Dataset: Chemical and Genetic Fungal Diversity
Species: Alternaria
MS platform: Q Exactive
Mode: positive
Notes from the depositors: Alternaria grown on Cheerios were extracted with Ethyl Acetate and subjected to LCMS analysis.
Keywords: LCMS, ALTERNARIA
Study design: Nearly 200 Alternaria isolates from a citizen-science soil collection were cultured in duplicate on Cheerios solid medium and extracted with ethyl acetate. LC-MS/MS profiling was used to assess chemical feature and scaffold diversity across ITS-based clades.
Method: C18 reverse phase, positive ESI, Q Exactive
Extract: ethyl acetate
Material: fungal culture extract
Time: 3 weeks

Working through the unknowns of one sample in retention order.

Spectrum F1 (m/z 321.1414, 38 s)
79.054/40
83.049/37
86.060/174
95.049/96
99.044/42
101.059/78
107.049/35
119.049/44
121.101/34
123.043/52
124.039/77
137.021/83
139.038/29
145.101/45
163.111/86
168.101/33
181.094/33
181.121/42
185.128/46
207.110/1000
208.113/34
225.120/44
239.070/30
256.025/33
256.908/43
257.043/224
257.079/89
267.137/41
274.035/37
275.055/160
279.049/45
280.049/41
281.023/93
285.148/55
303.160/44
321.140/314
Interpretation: Ion formula probably C14H22N2NaO5+. Another ion of the same compound would help confirm this.

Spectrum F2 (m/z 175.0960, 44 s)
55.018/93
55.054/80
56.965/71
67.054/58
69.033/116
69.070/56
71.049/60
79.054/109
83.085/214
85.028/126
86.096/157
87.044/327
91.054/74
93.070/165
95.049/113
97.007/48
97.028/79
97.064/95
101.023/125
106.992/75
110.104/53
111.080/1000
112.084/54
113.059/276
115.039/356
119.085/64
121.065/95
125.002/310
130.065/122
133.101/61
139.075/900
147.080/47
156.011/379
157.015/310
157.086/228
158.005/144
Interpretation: Losses from the precursor: H2O to 157.086, 2 H2O to 139.075, CH2O2 + H2O to 111.080. By mass alone: 157.086 C8H13O3+, 115.039 C5H7O3+, 113.059 C6H9O2+, 111.080 C7H11O+, 87.044 C4H7O2+. No formula scored well. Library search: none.

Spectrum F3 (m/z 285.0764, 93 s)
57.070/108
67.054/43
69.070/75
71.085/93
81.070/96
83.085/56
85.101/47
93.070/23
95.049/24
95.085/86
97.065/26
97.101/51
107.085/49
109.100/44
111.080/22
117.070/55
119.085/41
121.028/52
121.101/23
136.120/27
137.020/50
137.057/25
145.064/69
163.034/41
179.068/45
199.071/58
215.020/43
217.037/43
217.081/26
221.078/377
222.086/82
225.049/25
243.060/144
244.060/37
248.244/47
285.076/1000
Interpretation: By mass alone: 83.085 C6H11+, 81.070 C6H9+, 71.085 C5H11+, 69.070 C5H9+, 57.070 C4H9+. No formula scored well. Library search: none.

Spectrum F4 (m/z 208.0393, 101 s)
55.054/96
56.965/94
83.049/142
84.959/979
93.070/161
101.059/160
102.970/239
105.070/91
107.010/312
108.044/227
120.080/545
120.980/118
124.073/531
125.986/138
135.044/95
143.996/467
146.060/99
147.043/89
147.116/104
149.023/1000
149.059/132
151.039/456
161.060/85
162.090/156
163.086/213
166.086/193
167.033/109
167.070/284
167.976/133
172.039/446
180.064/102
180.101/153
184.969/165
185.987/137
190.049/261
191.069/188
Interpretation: Reads as inorganic or metal-containing ion. A better scan would help confirm this.

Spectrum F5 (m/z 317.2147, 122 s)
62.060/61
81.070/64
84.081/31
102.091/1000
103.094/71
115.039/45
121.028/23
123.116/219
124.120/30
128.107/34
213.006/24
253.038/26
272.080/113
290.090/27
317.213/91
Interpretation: Likely formula C16H29NO5 ([M+H]+, ion C16H30NO5+). What was isolated is the M+1 isotope of that ion.

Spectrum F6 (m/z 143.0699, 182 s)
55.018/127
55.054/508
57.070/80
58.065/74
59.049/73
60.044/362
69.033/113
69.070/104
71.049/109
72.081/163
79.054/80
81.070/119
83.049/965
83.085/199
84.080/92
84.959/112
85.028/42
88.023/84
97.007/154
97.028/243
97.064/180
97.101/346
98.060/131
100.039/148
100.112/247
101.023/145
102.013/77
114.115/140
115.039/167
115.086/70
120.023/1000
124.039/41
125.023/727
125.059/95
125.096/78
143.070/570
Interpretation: Losses from the precursor: C2H4 to 115.039, CH2O2 to 97.064, C2H6O to 97.028, C2H4O2 to 83.049. Fragments: 115.039 C5H7O3+, 101.023 C4H5O3+, 97.064 C6H9O+, 97.028 C5H5O2+, 83.049 C5H7O+, 55.054 C4H7+. Ion formula C7H11O3+; adduct and structure open.

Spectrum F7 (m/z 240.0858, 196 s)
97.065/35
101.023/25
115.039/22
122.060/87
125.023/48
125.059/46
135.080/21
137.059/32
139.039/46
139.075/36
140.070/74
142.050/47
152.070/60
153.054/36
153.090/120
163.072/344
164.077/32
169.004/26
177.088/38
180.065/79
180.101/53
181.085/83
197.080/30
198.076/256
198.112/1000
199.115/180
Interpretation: Losses from the precursor: C2H2O to 198.076. Fragments: 198.076 C9H12NO4+, 153.090 C9H13O2+. Likely formula C11H13NO5 ([M+H]+, ion C11H14NO5+). Much of the strong signal is not assigned to this ion.

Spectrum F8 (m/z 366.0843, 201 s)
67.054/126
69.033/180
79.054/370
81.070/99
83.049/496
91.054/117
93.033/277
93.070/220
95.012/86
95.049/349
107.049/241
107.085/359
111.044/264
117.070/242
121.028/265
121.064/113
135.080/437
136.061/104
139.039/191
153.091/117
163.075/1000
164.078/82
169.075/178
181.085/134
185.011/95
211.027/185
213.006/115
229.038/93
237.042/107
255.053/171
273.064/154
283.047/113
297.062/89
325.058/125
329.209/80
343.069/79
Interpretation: Losses from the precursor: C5H7NO3 to 237.042. By mass alone: 135.080 C9H11O+, 107.085 C8H11+, 95.049 C6H7O+, 83.049 C5H7O+, 79.054 C6H7+. No formula scored well. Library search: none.

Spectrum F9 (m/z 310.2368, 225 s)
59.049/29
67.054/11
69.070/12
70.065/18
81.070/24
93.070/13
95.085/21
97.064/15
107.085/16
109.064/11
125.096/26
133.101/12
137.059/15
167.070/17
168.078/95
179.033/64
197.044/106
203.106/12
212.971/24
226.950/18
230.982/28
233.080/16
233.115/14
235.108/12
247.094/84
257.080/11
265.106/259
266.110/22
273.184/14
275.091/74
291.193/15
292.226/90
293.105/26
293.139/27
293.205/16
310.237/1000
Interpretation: Losses from the precursor: H2O to 292.226. Peaks explained: 292.226 C18H30NO2+, 125.096 C8H13O+, 81.070 C6H9+, 59.049 C3H7O+. Ion formula probably C18H32NO3+.

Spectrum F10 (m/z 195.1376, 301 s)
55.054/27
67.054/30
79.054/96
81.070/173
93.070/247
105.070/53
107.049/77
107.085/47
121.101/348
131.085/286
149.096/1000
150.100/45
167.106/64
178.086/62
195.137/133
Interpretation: Losses from the precursor: C2H6O to 149.096. Main product ions: 149.096 C10H13O+, 131.085 C10H11+, 93.070 C7H9+, 81.070 C6H9+. Likely formula C12H18O2 ([M+H]+, ion C12H19O2+).

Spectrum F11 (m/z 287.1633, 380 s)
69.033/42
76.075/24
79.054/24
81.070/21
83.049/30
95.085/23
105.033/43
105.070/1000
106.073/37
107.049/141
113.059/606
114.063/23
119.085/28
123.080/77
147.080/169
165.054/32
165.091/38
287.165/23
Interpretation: Main product ions: 147.080 C10H11O+, 113.059 C6H9O2+, 107.049 C7H7O+, 105.070 C8H9+. Likely formula C18H22O3 ([M+H]+, ion C18H23O3+).

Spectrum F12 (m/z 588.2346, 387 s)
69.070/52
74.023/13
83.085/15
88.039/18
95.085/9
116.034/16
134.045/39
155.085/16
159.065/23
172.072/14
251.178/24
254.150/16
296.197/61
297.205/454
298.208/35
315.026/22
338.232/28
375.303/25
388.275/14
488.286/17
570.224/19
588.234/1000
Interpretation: Candidate ion formulas, none certain: C30H39NO9P+, score 0.57. The first would be C30H38NO9P as [M+H]+. If C30H39NO9P+: main product ions: 297.205 C17H29O4+, 134.045 C4H8NO4+, 69.070 C5H9+. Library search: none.

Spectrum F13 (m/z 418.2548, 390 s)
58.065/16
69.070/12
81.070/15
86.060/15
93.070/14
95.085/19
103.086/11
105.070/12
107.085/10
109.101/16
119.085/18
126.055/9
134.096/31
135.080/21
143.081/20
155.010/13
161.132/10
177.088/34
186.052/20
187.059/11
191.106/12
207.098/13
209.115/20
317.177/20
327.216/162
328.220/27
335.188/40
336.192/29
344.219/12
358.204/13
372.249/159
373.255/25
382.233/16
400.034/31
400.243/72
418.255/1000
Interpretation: Losses from the precursor: CH2O2 to 372.249. Main product ions: 372.249 C21H35NNaO3+, 327.216 C18H31O5+, 177.088 C9H14NaO2+, 134.096 C9H12N+. Ion formula probably C22H37NNaO5+.

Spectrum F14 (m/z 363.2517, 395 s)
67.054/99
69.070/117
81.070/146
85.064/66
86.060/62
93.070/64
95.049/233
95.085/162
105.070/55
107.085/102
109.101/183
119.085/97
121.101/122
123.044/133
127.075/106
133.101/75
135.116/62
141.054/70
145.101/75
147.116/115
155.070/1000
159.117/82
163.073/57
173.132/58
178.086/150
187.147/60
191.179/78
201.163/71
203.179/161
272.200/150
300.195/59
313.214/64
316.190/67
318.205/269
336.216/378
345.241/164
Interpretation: Losses from the precursor: H2O to 345.241. Assigned ions: 155.070 C8H11O3+, 95.049 C6H7O+. Likely formula C22H34O4 ([M+H]+, ion C22H35O4+).

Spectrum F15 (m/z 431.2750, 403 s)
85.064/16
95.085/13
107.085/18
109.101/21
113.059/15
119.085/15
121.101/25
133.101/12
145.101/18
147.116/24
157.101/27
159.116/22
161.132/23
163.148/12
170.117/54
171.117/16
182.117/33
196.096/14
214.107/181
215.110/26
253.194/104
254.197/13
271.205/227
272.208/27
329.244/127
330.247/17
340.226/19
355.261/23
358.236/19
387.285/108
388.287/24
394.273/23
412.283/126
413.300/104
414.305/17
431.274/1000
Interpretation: Losses from the precursor: CO2 to 387.285. Ion formula C24H40NaO5+; adduct and structure open. Another ion of the same compound would help confirm this.

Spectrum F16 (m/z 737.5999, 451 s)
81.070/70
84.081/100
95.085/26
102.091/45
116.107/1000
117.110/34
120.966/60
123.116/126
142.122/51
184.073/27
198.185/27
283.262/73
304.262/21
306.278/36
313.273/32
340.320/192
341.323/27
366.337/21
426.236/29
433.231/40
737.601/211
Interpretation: By mass alone: 142.122 C8H16NO+, 123.116 C9H15+, 116.107 C6H14NO+, 84.081 C5H10N+, 81.070 C6H9+. Candidate ion formulas, none certain: C43H81N2O7+, score 0.21. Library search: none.
